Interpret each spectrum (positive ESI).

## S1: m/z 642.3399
(191.1062 100) C12H15O2+ (piece *C(C)(C)c1ccc(OCC2CO2)cc1)
(135.0801 96) C9H11O+
(173.0957 11) C12H13O+
(133.0645 11) C9H9O+
(107.0489 10) C7H7O+
(161.0957 10) C11H13O+
(325.1791 7) C21H25O3+
(475.2466 7) C30H35O5+
(192.1096 7)
(147.0801 6) C10H11O+
Result: Likely CC(C)(c1ccc(OCC(O)COc2ccc(C(C)(C)c3ccc(OCC4CO4)cc3)cc2)cc1)c1ccc(OCC2CO2)cc1 (C39H44O7, [M+NH4]+). Estimated probability 0.70. tR 7.6 min.
Possible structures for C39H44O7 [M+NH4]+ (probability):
- CC(C)(c1ccc(OCC(O)COc2ccc(C(C)(C)c3ccc(OCC4CO4)cc3)cc2)cc1)c1ccc(OCC2CO2)cc1 0.70
- something else 0.30

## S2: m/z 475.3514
(170.1171 100) C9H16NO2+
(243.1736 64) C17H23O+
(412.2833 41) C26H38NO3+ (C2H9NO lost)
(394.2725 35) C26H36NO2+ (C2H11NO2 lost)
(384.2880 28) C25H38NO2+ (C3H9NO2 lost)
(69.0698 26) C5H9+
(430.2936 24) C26H40NO4+ (C2H7N lost)
(135.0800 21) C9H11O+
(315.2304 19) C21H31O2+
(214.1071 12) C10H16NO4+
Result: Tentative composition C28H47N2O4+. Estimated probability 0.76. tR 7.6 min.

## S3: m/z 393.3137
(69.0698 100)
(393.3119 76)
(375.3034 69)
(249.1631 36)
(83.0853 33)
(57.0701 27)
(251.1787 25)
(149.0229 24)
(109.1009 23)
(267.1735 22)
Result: Losses from the precursor: H2O to 375.3034. Fragments with one fitting formula: 109.1009 C8H13+, 83.0853 C6H11+, 69.0698 C5H9+, 57.0701 C4H9+. tR 7.6 min.

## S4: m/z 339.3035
(339.3035 100) precursor
(95.0853 28) C7H11+
(109.1009 22) C8H13+
(81.0697 20) C6H9+
(149.1321 17) C11H17+
(123.1165 16) C9H15+
(121.1009 15) C9H13+
(135.1165 14) C10H15+
(229.1944 14) C17H25+
(107.0852 13) C8H11+
Result: Tentative composition C25H39+. Estimated probability 0.58. tR 7.6 min.
Possible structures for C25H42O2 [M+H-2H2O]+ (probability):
- CC(=CCCC(C)C1CCC2(C)CC3(O)C(C)CCC3C(C)=CCC12)CO 0.11
- CC(=CCCC(C)C1(O)CCC(C)=CCC=C(C)CCC=C(C)CC1)CO 0.04
- something else 0.85

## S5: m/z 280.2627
(263.2364 100) C18H31O+ (NH3 lost)
(280.2628 97) precursor
(95.0853 70) C7H11+
(245.2258 63) C18H29+ (H2O + NH3 lost)
(81.0697 62) C6H9+
(109.1009 52) C8H13+
(83.0853 46) C6H11+
(69.0698 44) C5H9+
(97.1010 32) C7H13+
(123.1165 29) C9H15+
Result: Tentatively the lipid FA 18:2 amide (C18H33NO, [M+H]+). Estimated probability 0.66. tR 7.6 min.

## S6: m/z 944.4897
(135.0801 100) C9H11O+
(209.1167 35) C12H17O3+
(191.1062 29) C12H15O2+
(173.0956 19) C12H13O+
(325.1788 13) C21H25O3+
(107.0489 10) C7H7O+
(493.2571 7) C30H37O6+
(133.0645 5) C9H9O+
(136.0835 4)
(147.0800 3)
Result: C57H70NO11+; most likely C57H66O11 as [M+NH4]+. No structure assigned. Estimated probability 0.85. tR 7.7 min.
Possible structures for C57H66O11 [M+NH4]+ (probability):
- CC(C)(c1ccc(OCC(O)CO)cc1)c1ccc(OCC(O)COc2ccc(C(C)(C)c3ccc(OCC(O)COc4ccc(C(C)(C)c5ccc(OCC6CO6)cc5)cc4)cc3)cc2)cc1 (in silico) 0.16
- something else 0.84

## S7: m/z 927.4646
(135.0801 100) C9H11O+
(173.0957 23) C12H13O+
(209.1167 22) C12H17O3+
(468.2706 22) C25H40O8+•
(325.1789 21) C21H25O3+
(285.1478 17) C18H21O3+
(133.0645 13) C9H9O+
(107.0489 11) C7H7O+
(191.1062 8) C12H15O2+
(469.2741 6)
Result: Tentative composition C57H67O11+. Estimated probability 0.55. tR 7.7 min.

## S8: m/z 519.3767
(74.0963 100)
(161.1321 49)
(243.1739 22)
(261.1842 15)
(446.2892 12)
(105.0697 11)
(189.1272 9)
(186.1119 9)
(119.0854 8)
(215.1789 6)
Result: Fragments with one fitting formula: 161.1321 C12H17+, 119.0854 C9H11+, 105.0697 C8H9+, 74.0963 C4H12N+. Ranked ion formulas (unconfirmed): C30H51N2O5+, score 0.19. tR 7.7 min.

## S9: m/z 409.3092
(214.1069 100)
(409.3092 93) precursor
(69.0698 91) C5H9+
(267.1737 58) C19H23O+
(392.2574 43)
(391.2987 29) C28H39O+ (H2O lost)
(83.0853 28) C6H11+
(173.0957 27) C12H13O+
(57.0701 18) C4H9+
(191.1062 17) C12H15O2+
Result: The ion is C28H41O2+. A better scan would help confirm this. Estimated probability 0.98. tR 7.7 min.

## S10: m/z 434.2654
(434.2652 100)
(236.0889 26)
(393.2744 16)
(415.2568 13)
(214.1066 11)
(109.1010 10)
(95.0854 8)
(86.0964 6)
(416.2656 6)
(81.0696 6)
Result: The ion is C26H37NNaO3+. This ion alone may not settle the call. tR 7.8 min.

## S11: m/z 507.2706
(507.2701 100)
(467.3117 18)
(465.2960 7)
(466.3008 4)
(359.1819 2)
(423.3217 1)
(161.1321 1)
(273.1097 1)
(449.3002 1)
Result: The ion is C29H40NaO6+. This ion alone may not settle the call. tR 7.8 min.

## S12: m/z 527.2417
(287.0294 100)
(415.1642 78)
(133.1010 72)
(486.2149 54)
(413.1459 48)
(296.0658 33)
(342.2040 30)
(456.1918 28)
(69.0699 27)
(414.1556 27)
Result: Fragments with one fitting formula: 133.1010 C10H13+, 69.0699 C5H9+. tR 7.8 min.

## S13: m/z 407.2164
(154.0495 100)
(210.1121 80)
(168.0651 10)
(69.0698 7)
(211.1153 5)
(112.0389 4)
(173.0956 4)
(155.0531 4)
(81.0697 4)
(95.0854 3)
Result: Ranked ion formulas (unconfirmed): C21H31N2O6+, score 0.58. If C21H31N2O6+: assigned ions: 210.1121 C11H16NO3+, 173.0956 C12H13O+, 168.0651 C8H10NO3+, 154.0495 C7H8NO3+, 112.0389 C5H6NO2+, 69.0698 C5H9+. tR 7.8 min.

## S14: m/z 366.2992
(306.2783 100) C20H36NO+ (C2H4O2 lost)
(307.2821 13)
(62.0601 11) C2H8NO+
(104.0704 9) C4H10NO2+
(324.2887 7) C20H38NO2+ (C2H2O lost)
(87.0439 6) C4H7O2+
(81.0697 4) C6H9+
(95.0853 4)
(86.0598 4)
(69.0698 3)
Result: C22H40NO3+; most likely C22H39NO3 as [M+H]+. No structure assigned. Estimated probability 0.84. tR 7.8 min.
Possible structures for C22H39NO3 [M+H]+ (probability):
- CCCCCC=CCC=CCCCCCCCC(=O)NCCOC(C)=O (in silico) 0.22
- something else 0.78

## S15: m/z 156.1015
(156.1016 100) precursor
(58.0653 41) C3H8N+ (C5H6O2 lost)
(98.0962 30) C6H12N+ (C2H2O2 lost)
(128.1067 11) C7H14NO+ (CO lost)
(115.9638 11)
(114.0911 9) C6H12NO+ (C2H2O lost)
(69.0698 7) C5H9+ (C3H5NO2 lost)
(86.0962 6) C5H12N+ (C3H2O2 lost)
(97.0647 6) C6H9O+ (C2H5NO lost)
(111.0801 5) C7H11O+ (CH3NO lost)
Result: C8H14NO2+; most likely C8H13NO2 as [M+H]+. No structure assigned. Estimated probability 0.78. tR 7.8 min.

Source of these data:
Organism or sample type: Alternaria
Instrument: Q Exactive
Study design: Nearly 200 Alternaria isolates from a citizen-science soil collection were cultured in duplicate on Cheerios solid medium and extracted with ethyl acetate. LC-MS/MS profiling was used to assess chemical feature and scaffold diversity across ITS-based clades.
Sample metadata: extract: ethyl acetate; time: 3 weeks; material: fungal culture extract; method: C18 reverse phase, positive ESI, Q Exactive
Title: Chemical and Genetic Fungal Diversity
